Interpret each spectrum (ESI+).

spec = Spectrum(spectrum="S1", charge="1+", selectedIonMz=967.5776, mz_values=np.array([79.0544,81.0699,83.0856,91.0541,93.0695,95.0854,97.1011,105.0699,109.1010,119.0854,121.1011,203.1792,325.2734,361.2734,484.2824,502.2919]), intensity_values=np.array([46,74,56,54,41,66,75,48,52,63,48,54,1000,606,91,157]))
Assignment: Fragments with one fitting formula: 119.0854 C9H11+, 109.1010 C8H13+, 97.1011 C7H13+, 95.0854 C7H11+, 91.0541 C7H7+, 83.0856 C6H11+, 81.0699 C6H9+. Formula: undetermined. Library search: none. Retention time: 4.7 min.

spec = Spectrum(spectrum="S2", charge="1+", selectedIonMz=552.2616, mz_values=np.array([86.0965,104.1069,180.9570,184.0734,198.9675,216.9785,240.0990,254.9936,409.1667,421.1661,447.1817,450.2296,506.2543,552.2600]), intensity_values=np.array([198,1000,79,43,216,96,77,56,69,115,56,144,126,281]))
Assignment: Mass differences fit CH2O2 to 506.2543. Fragments with one fitting formula: 104.1069 C5H14NO+, 86.0965 C5H12N+. Commonly read as 104.1069 (choline), though other structures fit. Formula candidates: C26H43NNaO8S+, score 0.11. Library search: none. Retention time: 4.4 min.

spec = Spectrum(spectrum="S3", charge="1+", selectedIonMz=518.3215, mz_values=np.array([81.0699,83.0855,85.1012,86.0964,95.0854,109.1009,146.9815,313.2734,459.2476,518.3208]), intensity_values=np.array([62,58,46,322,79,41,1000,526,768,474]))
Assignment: Likely the lipid LPC 16:0 (C24H50NO7P, [M+Na]+). Confidence 0.71. Retention time: 4.7 min.
Peak assignments: m/z 81.0699 C6H9+ | m/z 83.0855 C6H11+ | m/z 85.1012 C6H13+ | m/z 86.0964 C5H12N+ | m/z 95.0854 C7H11+ | m/z 109.1009 C8H13+ | m/z 146.9815 C2H5NaO4P+ | m/z 313.2734 C19H37O3+ | m/z 459.2476 C21H41NaO7P+ | m/z 518.3208 precursor

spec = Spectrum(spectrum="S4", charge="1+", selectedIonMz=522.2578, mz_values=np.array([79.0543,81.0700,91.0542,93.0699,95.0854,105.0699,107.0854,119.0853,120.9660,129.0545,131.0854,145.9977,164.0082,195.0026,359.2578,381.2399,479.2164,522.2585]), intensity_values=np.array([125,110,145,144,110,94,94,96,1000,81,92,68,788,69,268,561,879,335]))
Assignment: Composition C25H42NNaO7P+; not identified further. Class: Glycerophospholipids. Confidence 0.98. Retention time: 4.4 min.
Peak assignments: m/z 79.0543 C6H7+ | m/z 81.0700 C6H9+ | m/z 91.0542 C7H7+ | m/z 93.0699 C7H9+ | m/z 95.0854 C7H11+ | m/z 105.0699 C8H9+ | m/z 107.0854 C8H11+ | m/z 119.0853 C9H11+ | m/z 129.0545 C6H9O3+ | m/z 131.0854 C10H11+ | m/z 145.9977 C2H6NNaO3P+ | m/z 164.0082 C2H8NNaO4P+ | m/z 195.0026 C3H9NaO6P+ | m/z 359.2578 C23H35O3+ | m/z 479.2164 C23H37NaO7P+ | m/z 522.2585 precursor

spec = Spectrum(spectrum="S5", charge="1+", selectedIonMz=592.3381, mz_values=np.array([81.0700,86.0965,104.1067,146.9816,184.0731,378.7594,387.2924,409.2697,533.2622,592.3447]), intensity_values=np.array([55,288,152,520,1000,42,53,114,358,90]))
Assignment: Composition C30H52NNaO7P+; not identified further. Class: Glycerophospholipids. This scan alone may not settle the call. Confidence 0.91. Retention time: 4.8 min.
Peak assignments: m/z 81.0700 C6H9+ | m/z 86.0965 C5H12N+ | m/z 104.1067 C5H14NO+ | m/z 146.9816 C2H5NaO4P+ | m/z 533.2622 C27H43NaO7P+

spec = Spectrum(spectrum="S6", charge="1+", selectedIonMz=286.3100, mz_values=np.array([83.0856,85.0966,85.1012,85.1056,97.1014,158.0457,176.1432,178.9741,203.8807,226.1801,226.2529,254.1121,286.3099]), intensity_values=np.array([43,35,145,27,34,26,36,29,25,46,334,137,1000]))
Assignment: Tentative composition C18H40NO+. Confidence 0.83. Retention time: 4.6 min.
Peak assignments: m/z 83.0856 C6H11+ | m/z 85.1012 C6H13+ | m/z 97.1014 C7H13+ | m/z 226.2529 C15H32N+ | m/z 286.3099 precursor

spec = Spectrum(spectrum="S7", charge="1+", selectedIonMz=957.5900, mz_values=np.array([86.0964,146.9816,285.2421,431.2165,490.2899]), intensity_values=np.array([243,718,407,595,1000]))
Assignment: Likely the lipid LPC 14:0 (C22H46NO7P, [2M+Na]+). This ion alone may not settle the call. Confidence 0.85. Retention time: 4.4 min.
Peak assignments: m/z 86.0964 C5H12N+ | m/z 146.9816 C2H5NaO4P+

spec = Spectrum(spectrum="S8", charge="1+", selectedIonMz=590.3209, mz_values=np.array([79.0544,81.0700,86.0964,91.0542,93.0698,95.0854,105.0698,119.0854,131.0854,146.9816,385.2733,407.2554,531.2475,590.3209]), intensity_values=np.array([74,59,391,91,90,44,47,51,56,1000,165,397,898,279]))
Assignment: A weak lead: LPC 22:6, C30H50NO7P, [M+Na]+. Confidence 0.60. Retention time: 4.7 min.
Peak assignments: m/z 79.0544 C6H7+ | m/z 81.0700 C6H9+ | m/z 86.0964 C5H12N+ | m/z 91.0542 C7H7+ | m/z 93.0698 C7H9+ | m/z 95.0854 C7H11+ | m/z 105.0698 C8H9+ | m/z 119.0854 C9H11+ | m/z 131.0854 C10H11+ | m/z 146.9816 C2H5NaO4P+ | m/z 531.2475 C27H41NaO7P+ | m/z 590.3209 precursor

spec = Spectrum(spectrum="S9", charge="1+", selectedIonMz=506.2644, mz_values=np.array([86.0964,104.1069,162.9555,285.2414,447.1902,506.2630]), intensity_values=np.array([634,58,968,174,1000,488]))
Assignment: [M+K]+ of C22H46NO7P; a weak lead is CCCCCCCOCC(COP(=O)([O-])OCC[N+](C)(C)C)OC(=O)CCCCCC or something close to it. Class: Glycerophospholipids. Confidence 0.52. Retention time: 4.4 min.
Peak assignments: m/z 86.0964 C5H12N+ | m/z 104.1069 C5H14NO+ | m/z 162.9555 C2H5KO4P+ | m/z 285.2414 C17H33O3+ | m/z 447.1902 C19H37KO7P+ | m/z 506.2630 precursor

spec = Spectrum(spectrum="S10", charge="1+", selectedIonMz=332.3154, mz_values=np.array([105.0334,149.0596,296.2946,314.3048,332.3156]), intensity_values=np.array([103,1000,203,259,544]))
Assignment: Likely formula C19H41NO3 ([M+H]+, ion C19H42NO3+). Retention time: 4.6 min.

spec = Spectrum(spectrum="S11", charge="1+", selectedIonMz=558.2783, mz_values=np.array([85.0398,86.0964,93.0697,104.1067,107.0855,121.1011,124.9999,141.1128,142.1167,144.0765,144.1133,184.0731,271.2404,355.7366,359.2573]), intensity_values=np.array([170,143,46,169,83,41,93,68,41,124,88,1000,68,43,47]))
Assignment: Fragments with one fitting formula: 144.0765 C5H10N3O2+, 141.1128 C6H13N4+, 107.0855 C8H11+, 104.1067 C5H14NO+, 86.0964 C5H12N+, 85.0398 C3H5N2O+. Commonly read as 104.1067 (choline), though other structures fit. Formula: undetermined. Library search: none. Retention time: 4.4 min.

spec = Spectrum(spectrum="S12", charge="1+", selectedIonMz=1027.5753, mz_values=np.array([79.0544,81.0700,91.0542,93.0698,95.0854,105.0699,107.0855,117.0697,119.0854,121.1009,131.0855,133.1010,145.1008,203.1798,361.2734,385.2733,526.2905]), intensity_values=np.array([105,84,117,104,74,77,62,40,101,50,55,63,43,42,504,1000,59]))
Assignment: A weak lead: LPE 21:5, C26H44NO7P, [2M+H]+. This ion alone may not settle the call. Confidence 0.68. Retention time: 4.6 min.
Peak assignments: m/z 79.0544 C6H7+ | m/z 81.0700 C6H9+ | m/z 91.0542 C7H7+ | m/z 93.0698 C7H9+ | m/z 95.0854 C7H11+ | m/z 105.0699 C8H9+ | m/z 107.0855 C8H11+ | m/z 117.0697 C9H9+ | m/z 119.0854 C9H11+ | m/z 121.1009 C9H13+ | m/z 131.0855 C10H11+ | m/z 133.1010 C10H13+ | m/z 145.1008 C11H13+ | m/z 203.1798 C15H23+ | m/z 361.2734 C23H37O3+

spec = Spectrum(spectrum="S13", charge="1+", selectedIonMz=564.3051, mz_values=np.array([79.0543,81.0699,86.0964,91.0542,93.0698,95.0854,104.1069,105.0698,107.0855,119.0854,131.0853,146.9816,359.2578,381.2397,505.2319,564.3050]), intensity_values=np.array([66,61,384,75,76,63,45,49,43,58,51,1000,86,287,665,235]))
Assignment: Likely the lipid LPC 20:5 (C28H48NO7P, [M+Na]+). Confidence 0.81. Retention time: 4.5 min.
Peak assignments: m/z 79.0543 C6H7+ | m/z 81.0699 C6H9+ | m/z 86.0964 C5H12N+ | m/z 91.0542 C7H7+ | m/z 93.0698 C7H9+ | m/z 95.0854 C7H11+ | m/z 104.1069 C5H14NO+ | m/z 105.0698 C8H9+ | m/z 107.0855 C8H11+ | m/z 119.0854 C9H11+ | m/z 131.0853 C10H11+ | m/z 146.9816 C2H5NaO4P+ | m/z 359.2578 C23H35O3+ | m/z 505.2319 C25H39NaO7P+ | m/z 564.3050 precursor

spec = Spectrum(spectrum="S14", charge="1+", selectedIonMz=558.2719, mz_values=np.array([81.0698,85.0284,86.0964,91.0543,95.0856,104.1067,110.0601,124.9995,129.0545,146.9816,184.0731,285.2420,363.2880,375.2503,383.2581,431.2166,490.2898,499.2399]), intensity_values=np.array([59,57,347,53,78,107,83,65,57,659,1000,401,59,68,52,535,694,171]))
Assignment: Fragments with one fitting formula: 110.0601 C6H8NO+, 104.1067 C5H14NO+, 95.0856 C7H11+, 91.0543 C7H7+, 86.0964 C5H12N+, 85.0284 C4H5O2+, 81.0698 C6H9+. Formula: undetermined. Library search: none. Retention time: 4.4 min.

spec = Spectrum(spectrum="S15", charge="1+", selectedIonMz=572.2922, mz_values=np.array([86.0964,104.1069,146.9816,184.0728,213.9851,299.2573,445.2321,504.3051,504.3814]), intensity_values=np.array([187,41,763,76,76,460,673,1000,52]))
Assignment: Tentative composition C25H42N5O10+. The call may need more than this one scan. Confidence 0.60. Retention time: 4.5 min.
Peak assignments: m/z 86.0964 C5H12N+ | m/z 104.1069 C5H14NO+ | m/z 299.2573 C18H35O3+ | m/z 445.2321 C24H33N2O6+

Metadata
Source: Tunicata
Mass spectrometer: 6545 Q-TOF LC/MS
Preparation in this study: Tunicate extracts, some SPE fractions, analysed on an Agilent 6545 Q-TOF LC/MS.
Method: Agilent 6545 Q-TOF LC/MS
Material: tunicate
Project: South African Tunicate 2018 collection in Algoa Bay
